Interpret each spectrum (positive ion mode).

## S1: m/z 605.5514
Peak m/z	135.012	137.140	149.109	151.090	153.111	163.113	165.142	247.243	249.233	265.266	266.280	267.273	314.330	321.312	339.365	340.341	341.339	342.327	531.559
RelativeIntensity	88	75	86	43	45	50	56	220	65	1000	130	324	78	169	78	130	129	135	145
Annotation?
Tentative composition C39H73O4+. Some main peaks are unassigned, so the spectrum may be mixed. Retention time: 17.8 min.

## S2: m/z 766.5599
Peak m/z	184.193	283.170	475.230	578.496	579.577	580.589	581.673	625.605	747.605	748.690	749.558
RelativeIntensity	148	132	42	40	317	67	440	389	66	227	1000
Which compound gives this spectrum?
Tentative composition C40H81NO10P+. This scan alone may not settle the call. Retention time: 17.3 min.

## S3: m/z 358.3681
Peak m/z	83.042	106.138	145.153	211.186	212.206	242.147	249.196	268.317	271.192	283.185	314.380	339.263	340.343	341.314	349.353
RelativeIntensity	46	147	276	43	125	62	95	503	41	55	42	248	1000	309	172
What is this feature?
Tentative composition C22H48NO2+. Retention time: 17.5 min.

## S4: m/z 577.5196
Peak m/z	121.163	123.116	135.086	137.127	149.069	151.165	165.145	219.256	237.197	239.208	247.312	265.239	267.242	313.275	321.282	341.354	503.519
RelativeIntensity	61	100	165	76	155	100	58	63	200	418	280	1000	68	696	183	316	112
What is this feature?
Tentative composition C37H69O4+. Some main peaks are unassigned, so the spectrum may be mixed. Retention time: 17.7 min.

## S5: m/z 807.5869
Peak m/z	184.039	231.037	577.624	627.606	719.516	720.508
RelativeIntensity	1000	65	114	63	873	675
ann	C11H6NO2+	-	-	C38H79N2O4+ loss of C4H5O6P	C41H72N2O6P+ loss of CH12O4	-
Which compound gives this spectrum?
Likely the lipid PC 34:2;O2 (C42H80NO10P, [M+NH4]+). This scan alone may not settle the call. (p = 0.74). Retention time: 17.3 min.

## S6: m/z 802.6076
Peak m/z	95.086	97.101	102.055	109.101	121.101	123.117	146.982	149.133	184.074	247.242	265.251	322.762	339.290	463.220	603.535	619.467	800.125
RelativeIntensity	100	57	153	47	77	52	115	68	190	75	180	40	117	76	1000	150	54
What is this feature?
Fragments with one fitting formula: 149.133 C11H17+, 123.117 C9H15+, 121.101 C9H13+, 102.055 C4H8NO2+, 97.101 C7H13+, 95.086 C7H11+. Retention time: 17.8 min.

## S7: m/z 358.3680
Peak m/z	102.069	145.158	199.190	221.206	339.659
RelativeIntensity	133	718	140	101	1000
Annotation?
Ion formula C22H48NO2+; adduct and structure open. Retention time: 18.2 min.

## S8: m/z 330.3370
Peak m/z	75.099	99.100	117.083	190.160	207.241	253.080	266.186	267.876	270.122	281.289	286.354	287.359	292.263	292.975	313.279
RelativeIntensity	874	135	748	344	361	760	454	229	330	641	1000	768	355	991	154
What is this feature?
Tentative composition C20H44NO2+. Some main peaks are unassigned, so the spectrum may be mixed. Retention time: 17.8 min.

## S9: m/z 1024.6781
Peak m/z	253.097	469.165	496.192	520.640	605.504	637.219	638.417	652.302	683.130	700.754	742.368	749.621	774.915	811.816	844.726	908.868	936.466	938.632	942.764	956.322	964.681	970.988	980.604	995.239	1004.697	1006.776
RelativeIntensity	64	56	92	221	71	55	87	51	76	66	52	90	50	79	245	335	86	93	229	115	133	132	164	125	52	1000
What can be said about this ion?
Tentative composition C52H98NO18+. This scan alone may not settle the call. Some main peaks are unassigned, so the spectrum may be mixed. Retention time: 17.9 min.

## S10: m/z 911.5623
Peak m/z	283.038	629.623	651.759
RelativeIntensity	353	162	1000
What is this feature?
Tentative composition C47H85NaO13P+. This scan alone may not settle the call. Some main peaks are unassigned, so the spectrum may be mixed. Retention time: 18.1 min.

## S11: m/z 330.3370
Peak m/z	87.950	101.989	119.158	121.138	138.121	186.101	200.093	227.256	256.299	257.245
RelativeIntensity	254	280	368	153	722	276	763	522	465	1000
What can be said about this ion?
Ion formula C20H44NO2+; adduct and structure open. Some main peaks are unassigned, so the spectrum may be mixed. Retention time: 17.5 min.

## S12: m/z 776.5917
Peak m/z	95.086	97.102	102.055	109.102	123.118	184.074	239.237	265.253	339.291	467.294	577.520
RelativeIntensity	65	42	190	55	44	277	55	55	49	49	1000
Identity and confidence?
Fragments with one fitting formula: 109.102 C8H13+, 102.055 C4H8NO2+, 95.086 C7H11+. Retention time: 17.5 min.

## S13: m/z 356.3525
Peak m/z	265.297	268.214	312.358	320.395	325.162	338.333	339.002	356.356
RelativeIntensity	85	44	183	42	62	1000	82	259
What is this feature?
Tentative composition C22H46NO2+. Some main peaks are unassigned, so the spectrum may be mixed. Retention time: 17.7 min.

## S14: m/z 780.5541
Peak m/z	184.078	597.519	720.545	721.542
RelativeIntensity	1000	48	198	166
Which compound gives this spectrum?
Tentative composition C44H79NO8P+. Some main peaks are unassigned, so the spectrum may be mixed. Retention time: 17.6 min.

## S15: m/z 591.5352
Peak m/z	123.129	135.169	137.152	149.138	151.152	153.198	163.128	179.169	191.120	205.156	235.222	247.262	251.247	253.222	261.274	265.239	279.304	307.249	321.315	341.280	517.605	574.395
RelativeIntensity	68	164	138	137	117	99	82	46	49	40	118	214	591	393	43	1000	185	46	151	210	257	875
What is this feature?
Tentative composition C38H71O4+. Some main peaks are unassigned, so the spectrum may be mixed. Retention time: 18.1 min.

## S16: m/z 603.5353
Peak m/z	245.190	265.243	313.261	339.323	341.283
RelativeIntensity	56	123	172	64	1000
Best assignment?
Tentative composition C39H71O4+. Some main peaks are unassigned, so the spectrum may be mixed. Retention time: 17.9 min.

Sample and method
Species: Homo sapiens
MS platform: LTQ Orbitrap Velos
Sample metadata: time: 48 h; treatment: viral protein orf10 plasmid; material: cells; strain: HEK293T
Data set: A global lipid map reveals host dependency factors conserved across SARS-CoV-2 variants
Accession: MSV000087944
